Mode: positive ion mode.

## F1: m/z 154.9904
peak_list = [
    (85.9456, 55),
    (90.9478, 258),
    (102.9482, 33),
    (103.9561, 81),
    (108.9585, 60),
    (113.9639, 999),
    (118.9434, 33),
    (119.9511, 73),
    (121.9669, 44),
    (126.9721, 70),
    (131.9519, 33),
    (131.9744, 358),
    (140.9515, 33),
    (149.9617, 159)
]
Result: Likely inorganic or metal-containing ion. (p = 0.80). Retention 13.2 min.

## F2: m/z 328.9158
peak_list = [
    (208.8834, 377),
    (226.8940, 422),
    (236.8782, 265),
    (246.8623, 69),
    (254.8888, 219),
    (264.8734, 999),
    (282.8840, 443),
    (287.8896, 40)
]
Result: Likely inorganic or metal-containing ion. (p = 0.80). Retention 13.2 min.

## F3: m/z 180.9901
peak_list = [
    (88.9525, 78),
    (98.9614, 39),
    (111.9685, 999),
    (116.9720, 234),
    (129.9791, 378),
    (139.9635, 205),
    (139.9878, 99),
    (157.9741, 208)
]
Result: Likely inorganic or metal-containing ion. (p = 0.80). Retention 13.2 min.

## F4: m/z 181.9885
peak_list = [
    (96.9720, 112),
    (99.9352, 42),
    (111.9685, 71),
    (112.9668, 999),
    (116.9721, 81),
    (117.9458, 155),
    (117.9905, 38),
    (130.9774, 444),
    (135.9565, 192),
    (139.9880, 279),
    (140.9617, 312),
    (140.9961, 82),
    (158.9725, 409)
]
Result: Likely inorganic or metal-containing ion. (p = 0.80). Retention 13.2 min.

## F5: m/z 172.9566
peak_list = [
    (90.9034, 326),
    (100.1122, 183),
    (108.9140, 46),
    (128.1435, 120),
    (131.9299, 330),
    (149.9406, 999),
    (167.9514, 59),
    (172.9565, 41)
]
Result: Likely inorganic or metal-containing ion. (p = 0.80). Retention 13.2 min.

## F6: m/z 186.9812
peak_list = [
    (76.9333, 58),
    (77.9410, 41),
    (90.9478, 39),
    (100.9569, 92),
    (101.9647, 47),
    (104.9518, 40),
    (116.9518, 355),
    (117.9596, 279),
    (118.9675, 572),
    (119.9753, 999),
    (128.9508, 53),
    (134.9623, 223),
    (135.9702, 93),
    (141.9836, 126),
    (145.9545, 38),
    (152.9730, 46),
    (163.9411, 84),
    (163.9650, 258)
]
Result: Likely inorganic or metal-containing ion. (p = 0.80). Retention 13.2 min.

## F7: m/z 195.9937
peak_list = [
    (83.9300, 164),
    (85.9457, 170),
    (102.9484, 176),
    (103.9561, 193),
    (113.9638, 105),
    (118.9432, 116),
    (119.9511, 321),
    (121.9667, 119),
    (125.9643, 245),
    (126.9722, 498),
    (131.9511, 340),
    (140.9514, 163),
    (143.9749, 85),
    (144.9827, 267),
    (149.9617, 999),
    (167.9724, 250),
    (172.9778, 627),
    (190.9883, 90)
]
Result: Likely inorganic or metal-containing ion. (p = 0.80). Retention 13.2 min.

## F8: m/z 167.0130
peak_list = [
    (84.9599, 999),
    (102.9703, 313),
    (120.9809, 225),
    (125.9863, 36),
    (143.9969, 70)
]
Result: Likely inorganic or metal-containing ion. (p = 0.80). Retention 13.3 min.

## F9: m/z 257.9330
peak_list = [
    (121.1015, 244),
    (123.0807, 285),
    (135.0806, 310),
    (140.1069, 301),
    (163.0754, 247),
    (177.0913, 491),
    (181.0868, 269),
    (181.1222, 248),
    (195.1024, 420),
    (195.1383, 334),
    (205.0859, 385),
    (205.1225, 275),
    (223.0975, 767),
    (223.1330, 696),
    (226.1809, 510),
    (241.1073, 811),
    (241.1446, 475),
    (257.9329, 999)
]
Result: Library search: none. No confident formula. Retention 13.5 min.

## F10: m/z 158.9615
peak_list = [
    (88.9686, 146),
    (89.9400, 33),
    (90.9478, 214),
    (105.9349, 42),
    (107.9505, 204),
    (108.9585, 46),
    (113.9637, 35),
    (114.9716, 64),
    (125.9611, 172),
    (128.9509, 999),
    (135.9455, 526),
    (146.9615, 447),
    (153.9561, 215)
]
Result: Likely inorganic or metal-containing ion. (p = 0.80). Retention 13.6 min.

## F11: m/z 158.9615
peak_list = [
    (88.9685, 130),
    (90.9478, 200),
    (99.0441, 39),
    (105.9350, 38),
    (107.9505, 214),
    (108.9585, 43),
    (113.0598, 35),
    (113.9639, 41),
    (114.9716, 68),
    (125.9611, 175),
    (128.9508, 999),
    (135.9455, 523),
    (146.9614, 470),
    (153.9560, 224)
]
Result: Likely inorganic or metal-containing ion. (p = 0.80). Retention 14.2 min.

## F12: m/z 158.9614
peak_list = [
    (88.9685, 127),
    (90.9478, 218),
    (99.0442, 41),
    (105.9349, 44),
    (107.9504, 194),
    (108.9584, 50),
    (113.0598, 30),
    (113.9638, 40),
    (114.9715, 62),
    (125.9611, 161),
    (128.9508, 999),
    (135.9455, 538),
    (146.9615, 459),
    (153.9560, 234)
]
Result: Likely inorganic or metal-containing ion. (p = 0.80). Retention 14.6 min.

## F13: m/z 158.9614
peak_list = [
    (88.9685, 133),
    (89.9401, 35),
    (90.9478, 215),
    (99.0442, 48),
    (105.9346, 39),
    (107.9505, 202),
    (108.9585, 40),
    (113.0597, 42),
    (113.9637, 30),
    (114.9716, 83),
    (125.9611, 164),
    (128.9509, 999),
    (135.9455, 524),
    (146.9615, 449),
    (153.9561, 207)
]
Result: Likely inorganic or metal-containing ion. (p = 0.80). Retention 15.0 min.

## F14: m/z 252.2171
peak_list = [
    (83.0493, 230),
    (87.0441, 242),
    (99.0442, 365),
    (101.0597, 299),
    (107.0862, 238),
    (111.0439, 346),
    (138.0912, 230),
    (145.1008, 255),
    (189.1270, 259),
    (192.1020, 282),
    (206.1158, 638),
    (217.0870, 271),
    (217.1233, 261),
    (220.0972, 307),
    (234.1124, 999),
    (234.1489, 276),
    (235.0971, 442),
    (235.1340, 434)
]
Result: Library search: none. No confident formula. Retention 15.0 min.

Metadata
Source given for the study: environmental samples
Instrument: Q Exactive
Study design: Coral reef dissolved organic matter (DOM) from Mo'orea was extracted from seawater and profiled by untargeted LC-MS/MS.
Method: Q Exactive LC-MS/MS, PPL extract
Setting: coral reef, Mo'orea
Material: seawater DOM (PPL extract)
Data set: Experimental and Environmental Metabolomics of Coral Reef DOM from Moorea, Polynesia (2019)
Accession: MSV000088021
